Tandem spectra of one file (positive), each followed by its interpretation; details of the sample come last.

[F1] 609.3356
Mz 177.0874 Int 71 = C9H14NaO2+; Mz 300.2038 Int 33; Mz 301.2118 Int 203 = C18H30NaO2+; Mz 329.2068 Int 27; Mz 423.2840 Int 248 = C26H40NaO3+;
Mz 533.3564 Int 820; Mz 565.3816 Int 26; Mz 609.3341 Int 999 = C34H50NaO8+ (precursor)
Interpretation: Likely Cc1cc(CCC(=O)OCCOCCOCCOC(=O)CCc2cc(C)c(O)c(C(C)(C)C)c2)cc(C(C)(C)C)c1O (C34H50O8, [M+Na]+). This ion alone may not settle the call. Eluted at 662 s.

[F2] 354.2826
Mz 83.0852 Int 28; Mz 87.0436 Int 94 = C4H7O2+; Mz 88.9969 Int 348; Mz 93.0361 Int 22; Mz 95.0154 Int 36;
Mz 95.0850 Int 22; Mz 97.1005 Int 20; Mz 101.0956 Int 30; Mz 103.0747 Int 999 = C5H11O2+; Mz 107.0073 Int 90;
Mz 117.0724 Int 21; Mz 119.0694 Int 42 = C5H11O3+; Mz 130.0232 Int 31; Mz 163.1319 Int 39; Mz 175.1318 Int 33;
Mz 201.1208 Int 22; Mz 219.1319 Int 76; Mz 331.2565 Int 55; Mz 331.3005 Int 20
Interpretation: Best ion formula, uncertain: C17H40NO6+. This spectrum alone may not be enough to confirm it. Eluted at 662 s.

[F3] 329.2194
Mz 81.0695 Int 190 = C6H9+; Mz 85.0642 Int 132; Mz 95.0847 Int 150 = C7H11+; Mz 104.9706 Int 999 = H3NaO3P+; Mz 107.0486 Int 104;
Mz 107.0848 Int 100 = C8H11+; Mz 109.1005 Int 375 = C8H13+; Mz 119.0848 Int 143 = C9H11+; Mz 121.1003 Int 89 = C9H13+; Mz 133.1006 Int 92 = C10H13+;
Mz 135.0795 Int 231; Mz 135.1160 Int 89 = C10H15+; Mz 145.1004 Int 98; Mz 147.1156 Int 84 = C11H15+; Mz 157.1003 Int 101;
Mz 159.1161 Int 110; Mz 171.1162 Int 95; Mz 173.1321 Int 115; Mz 217.0632 Int 163; Mz 217.0952 Int 893 = C8H19NaO3P+;
Mz 311.2357 Int 103; Mz 329.2185 Int 532 = C16H35NaO3P+ (precursor)
Interpretation: Best ion formula, uncertain: C16H35NaO3P+. Eluted at 665 s.
Chance of each structure for C16H35O3P [M+Na]+: bis(2-ethylhexyl) hydrogen phosphite, CCCCC(CC)COP(O)OCC(CC)CCCC, p=0.25; CCCCCCCCO[PH](=O)OCCCCCCCC, p=0.12; something else, p=0.63

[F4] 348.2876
Mz 81.0695 Int 32; Mz 82.9888 Int 465; Mz 83.0852 Int 26; Mz 85.1006 Int 48 = C6H13+; Mz 87.0436 Int 28;
Mz 89.0591 Int 22; Mz 90.0908 Int 999 = C4H12NO+; Mz 91.0535 Int 27; Mz 95.0848 Int 57 = C7H11+; Mz 97.1005 Int 62 = C7H13+;
Mz 105.0693 Int 33; Mz 109.1005 Int 46 = C8H13+; Mz 115.0745 Int 21; Mz 117.0692 Int 51 = C9H9+; Mz 123.1156 Int 29;
Mz 131.0848 Int 39; Mz 137.1315 Int 177 = C10H17+; Mz 143.0844 Int 33; Mz 157.1001 Int 48 = C12H13+; Mz 241.1935 Int 86;
Mz 259.2036 Int 93 = C18H27O+ loss of C4H11NO; Mz 348.2923 Int 68
Interpretation: Best ion formula, uncertain: C22H38NO2+. Eluted at 666 s.

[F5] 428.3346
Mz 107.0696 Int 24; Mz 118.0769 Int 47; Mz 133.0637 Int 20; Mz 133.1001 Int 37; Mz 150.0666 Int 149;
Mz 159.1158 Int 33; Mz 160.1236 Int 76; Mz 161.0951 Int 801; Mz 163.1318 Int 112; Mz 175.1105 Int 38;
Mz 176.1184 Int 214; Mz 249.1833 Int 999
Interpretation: Fragments with one fitting formula: 163.1318 C8H19O3+. Ranked ion formulas (unconfirmed): C24H46NO5+ (81% of fragment height). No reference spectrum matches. Eluted at 671 s.

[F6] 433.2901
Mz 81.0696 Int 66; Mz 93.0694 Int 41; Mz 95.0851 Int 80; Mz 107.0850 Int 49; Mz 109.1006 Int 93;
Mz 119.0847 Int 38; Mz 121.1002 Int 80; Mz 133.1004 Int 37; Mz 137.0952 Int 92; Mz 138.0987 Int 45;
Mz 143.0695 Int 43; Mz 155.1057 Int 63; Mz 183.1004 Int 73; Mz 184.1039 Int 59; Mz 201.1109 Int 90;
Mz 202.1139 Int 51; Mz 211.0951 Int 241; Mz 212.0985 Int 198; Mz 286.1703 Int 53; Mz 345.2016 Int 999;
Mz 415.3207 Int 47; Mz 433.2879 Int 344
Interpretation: Fragments with one fitting formula: 155.1057 C9H15O2+, 137.0952 C9H13O+, 121.1002 C9H13+, 109.1006 C8H13+, 95.0851 C7H11+, 81.0696 C6H9+. Ranked ion formulas (unconfirmed): C24H42NaO5+ (74% of fragment height). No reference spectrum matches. Eluted at 672 s.

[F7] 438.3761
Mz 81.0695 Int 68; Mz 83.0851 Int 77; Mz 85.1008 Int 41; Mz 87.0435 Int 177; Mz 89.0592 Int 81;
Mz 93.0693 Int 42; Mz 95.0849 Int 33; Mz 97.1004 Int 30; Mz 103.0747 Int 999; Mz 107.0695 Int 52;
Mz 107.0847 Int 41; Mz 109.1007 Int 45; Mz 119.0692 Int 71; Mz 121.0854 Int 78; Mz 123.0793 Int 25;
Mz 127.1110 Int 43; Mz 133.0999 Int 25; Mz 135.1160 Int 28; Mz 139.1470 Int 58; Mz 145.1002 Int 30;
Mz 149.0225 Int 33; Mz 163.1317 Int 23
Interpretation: Fragments with one fitting formula: 139.1470 C10H19+, 121.0854 C5H13O3+, 119.0692 C5H11O3+, 107.0695 C4H11O3+, 103.0747 C5H11O2+, 89.0592 C4H9O2+, 87.0435 C4H7O2+, 83.0851 C6H11+, 81.0695 C6H9+. No confident formula. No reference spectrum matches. Eluted at 675 s.

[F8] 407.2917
Mz 81.0695 Int 478 = C6H9+; Mz 83.0851 Int 328 = C6H11+; Mz 93.0692 Int 213 = C7H9+; Mz 95.0849 Int 512 = C7H11+; Mz 97.1006 Int 179 = C7H13+;
Mz 99.0797 Int 178 = C6H11O+; Mz 105.0691 Int 216 = C8H9+; Mz 107.0849 Int 232 = C8H11+; Mz 109.1003 Int 517 = C8H13+; Mz 119.0848 Int 191 = C9H11+;
Mz 121.1004 Int 237 = C9H13+; Mz 123.1157 Int 347 = C9H15+; Mz 135.1155 Int 176 = C10H15+; Mz 137.1316 Int 268 = C10H17+; Mz 145.1000 Int 168 = C11H13+;
Mz 149.0223 Int 948; Mz 149.1315 Int 175 = C11H17+; Mz 155.0844 Int 174 = C12H11+; Mz 239.1405 Int 303 = C17H19O+; Mz 265.1558 Int 295;
Mz 361.3240 Int 999; Mz 389.2812 Int 600 = C28H37O+ loss of H2O
Interpretation: Best ion formula, uncertain: C28H39O2+. Eluted at 675 s.

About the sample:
Source given for the study: environmental samples
Instrument: Q Exactive
Setting: BEAST 2018 mesocosm experiment
Bloom: 2
Material: sea spray aerosol
Time: time point A
Data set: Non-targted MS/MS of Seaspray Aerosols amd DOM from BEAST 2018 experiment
